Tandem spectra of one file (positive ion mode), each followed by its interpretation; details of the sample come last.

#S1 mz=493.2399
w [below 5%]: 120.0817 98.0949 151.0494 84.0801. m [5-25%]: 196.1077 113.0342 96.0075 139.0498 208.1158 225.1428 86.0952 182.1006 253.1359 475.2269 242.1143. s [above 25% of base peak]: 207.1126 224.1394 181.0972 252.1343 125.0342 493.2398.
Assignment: Tentative composition C22H33N6O7+. RT = 306 s.
Assigned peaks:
  86.0952 C5H12N+
  96.0075 C4H2NO2+
  113.0342 C4H5N2O2+
  125.0342 C5H5N2O2+
  139.0498 C6H7N2O2+
  151.0494 C7H7N2O2+
  181.0972 C9H13N2O2+
  196.1077 C9H14N3O2+
  207.1126 C11H15N2O2+
  224.1394 C11H18N3O2+
  252.1343 C12H18N3O3+
  475.2269 C22H31N6O6+
  493.2398 C22H33N6O7+ precursor

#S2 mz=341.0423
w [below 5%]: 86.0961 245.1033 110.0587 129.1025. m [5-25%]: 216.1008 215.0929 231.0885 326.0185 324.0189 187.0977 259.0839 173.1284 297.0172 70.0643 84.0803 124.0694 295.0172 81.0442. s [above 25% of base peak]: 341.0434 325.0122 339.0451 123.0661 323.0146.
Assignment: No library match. Formula: undetermined. Low-mass fragments fit 123.0661 C5H7N4+, 86.0961 C5H12N+, 84.0803 C5H10N+, 81.0442 C4H5N2+, 70.0643 C4H8N+. RT = 308 s

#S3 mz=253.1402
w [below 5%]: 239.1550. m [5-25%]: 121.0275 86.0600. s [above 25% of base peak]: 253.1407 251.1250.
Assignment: Tentative composition C12H22NaO4+. A better scan would help confirm this. RT = 324 s

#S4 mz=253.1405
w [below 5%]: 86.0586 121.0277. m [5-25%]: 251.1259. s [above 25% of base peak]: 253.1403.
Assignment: Tentative composition C12H22NaO4+. A better scan would help confirm this. RT = 326 s

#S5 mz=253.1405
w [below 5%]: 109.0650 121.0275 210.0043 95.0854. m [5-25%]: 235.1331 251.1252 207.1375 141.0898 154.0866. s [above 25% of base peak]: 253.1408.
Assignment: Ion formula C12H22NaO4+; adduct and structure open. A better scan would help confirm this. RT = 338 s

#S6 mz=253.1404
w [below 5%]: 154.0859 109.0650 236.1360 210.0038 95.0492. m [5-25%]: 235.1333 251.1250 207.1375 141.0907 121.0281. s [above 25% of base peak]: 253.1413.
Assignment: Ion formula C12H22NaO4+; adduct and structure open. A better scan would help confirm this. RT = 340 s

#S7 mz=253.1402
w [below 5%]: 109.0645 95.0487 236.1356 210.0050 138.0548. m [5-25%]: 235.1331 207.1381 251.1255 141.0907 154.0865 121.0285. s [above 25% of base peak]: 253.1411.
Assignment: Ion formula C12H22NaO4+; adduct and structure open. A better scan would help confirm this. RT = 341 s

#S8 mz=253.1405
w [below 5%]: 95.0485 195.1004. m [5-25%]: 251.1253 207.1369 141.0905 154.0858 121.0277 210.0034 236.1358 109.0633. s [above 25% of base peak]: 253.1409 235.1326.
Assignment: Ion formula C12H22NaO4+; adduct and structure open. A better scan would help confirm this. RT = 345 s

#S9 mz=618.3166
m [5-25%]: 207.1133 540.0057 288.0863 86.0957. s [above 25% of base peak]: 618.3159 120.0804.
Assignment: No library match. Formula: undetermined. Low-mass fragments fit 120.0804 C8H10N+, 86.0957 C5H12N+. Commonly read as 120.0804 (phenylalanine immonium), though other structures fit. RT = 345 s

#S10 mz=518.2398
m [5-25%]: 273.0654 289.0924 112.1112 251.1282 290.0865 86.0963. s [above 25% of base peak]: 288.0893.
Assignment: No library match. Formula: undetermined. Low-mass fragments fit 112.1112 C7H14N+, 86.0963 C5H12N+. RT = 345 s

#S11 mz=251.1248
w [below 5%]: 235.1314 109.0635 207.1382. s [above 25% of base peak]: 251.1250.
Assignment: Tentative composition C12H20NaO4+. Another ion of the same compound would help confirm this. RT = 349 s

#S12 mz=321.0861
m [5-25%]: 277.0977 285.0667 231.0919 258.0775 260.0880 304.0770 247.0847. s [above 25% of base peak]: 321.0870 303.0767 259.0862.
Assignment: C18H13N2O4+; most likely C18H12N2O4 as [M+H]+. No structure assigned. RT = 349 s

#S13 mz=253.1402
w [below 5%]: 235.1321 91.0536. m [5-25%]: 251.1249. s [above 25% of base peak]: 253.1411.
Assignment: Tentative composition C12H22NaO4+. RT = 350 s

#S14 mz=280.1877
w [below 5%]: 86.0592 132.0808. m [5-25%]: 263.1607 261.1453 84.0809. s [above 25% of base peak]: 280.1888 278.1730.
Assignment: Tentative composition C14H27NNaO3+. RT = 383 s

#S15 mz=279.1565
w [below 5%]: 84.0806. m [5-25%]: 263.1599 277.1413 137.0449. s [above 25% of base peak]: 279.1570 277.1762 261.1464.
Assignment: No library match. Formula: undetermined. Neutral losses: H2O to 261.1464. Low-mass fragments fit 84.0806 C5H10N+. RT = 388 s

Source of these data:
Mass spectrometer: impact II
Run details: run type: blank; method: positive mode, impact II
Project: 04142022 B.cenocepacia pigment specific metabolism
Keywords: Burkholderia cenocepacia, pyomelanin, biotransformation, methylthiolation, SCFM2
